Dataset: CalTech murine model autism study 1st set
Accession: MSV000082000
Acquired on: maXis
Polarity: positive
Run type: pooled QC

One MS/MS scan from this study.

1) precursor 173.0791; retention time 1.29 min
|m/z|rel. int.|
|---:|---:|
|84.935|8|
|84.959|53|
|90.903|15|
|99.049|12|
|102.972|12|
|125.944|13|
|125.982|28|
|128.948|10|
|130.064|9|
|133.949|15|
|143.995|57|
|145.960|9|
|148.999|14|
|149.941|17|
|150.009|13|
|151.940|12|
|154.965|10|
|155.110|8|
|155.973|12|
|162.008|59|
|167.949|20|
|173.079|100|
Ion formula probably C8H13O4+. May be an in-source fragment. Much of the strong signal is not assigned to this ion.
